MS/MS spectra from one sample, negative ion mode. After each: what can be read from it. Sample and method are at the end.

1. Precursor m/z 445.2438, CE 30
<424.464, 23>  <411.659, 24>  <349.783, 22>  <59.014, 100>(C2H3O2-)
Annotation: Ion formula probably C22H37O9-. This scan alone may not settle the call. Confidence 0.87. The spectrum may be mixed. Retention time: 7.4 min.

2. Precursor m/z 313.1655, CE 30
<313.166, 50>(C16H25O6- precursor)  <253.992, 20>  <223.032, 21>  <179.190, 20>  <118.913, 22>  <87.009, 43>(C3H3O3-)  <73.029, 25>(C3H5O2-)  <63.008, 20>(CH3O3-)  <59.014, 100>(C2H3O2-)
Annotation: Ion formula probably C16H25O6-. Confidence 0.77. The spectrum may be mixed. Retention time: 7.4 min.

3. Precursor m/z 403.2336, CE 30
<113.061, 18>(C6H9O2-)  <109.870, 19>  <59.014, 100>(C2H3O2-)  <57.034, 24>(C3H5O-)
Annotation: Ion formula probably C20H35O8-. Confidence 0.90. The spectrum may be mixed. Retention time: 7.4 min.

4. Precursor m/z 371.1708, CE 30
<298.114, 24>  <118.034, 21>  <104.901, 23>  <59.014, 100>(C2H3O2-)
Annotation: Ion formula probably C18H27O8-. Confidence 0.78. The spectrum may be mixed. Retention time: 7.4 min.

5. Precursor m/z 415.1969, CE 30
<238.769, 8>  <221.939, 7>  <87.009, 12>(C3H3O3-)  <59.014, 100>(C2H3O2-)  <55.025, 7>
Annotation: Ion formula C20H31O9-; adduct and structure open. This scan alone may not settle the call. Confidence 0.94. The spectrum may be mixed. Retention time: 7.4 min.

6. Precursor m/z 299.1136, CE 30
<217.003, 51>  <126.876, 37>  <113.061, 61>(C6H9O2- loss of C8H10O5)  <89.960, 48>  <87.009, 81>(C3H3O3-)  <59.014, 100>(C2H3O2-)
Annotation: Ion formula probably C14H19O7-. This scan alone may not settle the call. Confidence 0.83. The spectrum may be mixed. Retention time: 7.4 min.

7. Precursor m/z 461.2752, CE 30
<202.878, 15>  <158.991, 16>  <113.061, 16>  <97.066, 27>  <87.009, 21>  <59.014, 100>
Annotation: Formula candidates: C23H41O9-, score 0.82. Assuming C23H41O9-: peaks explained: 113.061 C6H9O2-, 97.066 C6H9O-, 87.009 C3H3O3-, 59.014 C2H3O2-. The spectrum may be mixed. Retention time: 7.4 min.

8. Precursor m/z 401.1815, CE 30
<97.066, 22>(C6H9O-)  <59.014, 100>(C2H3O2-)  <57.035, 17>(C3H5O-)  <50.900, 20>
Annotation: Ion formula probably C19H29O9-. Confidence 0.69. The spectrum may be mixed. Retention time: 7.4 min.

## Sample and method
Source: Caenorhabditis elegans
MS platform: Thermo Orbitrap ID-X Tribrid
This injection: medium: NGM plates with OP50, 51 mM NaCl; method: negative mode lipidomics, C18; genotype: wild type; time: day 1 adult; material: whole worms (day 1 adults); sample source: C.Elegans tissue
Study: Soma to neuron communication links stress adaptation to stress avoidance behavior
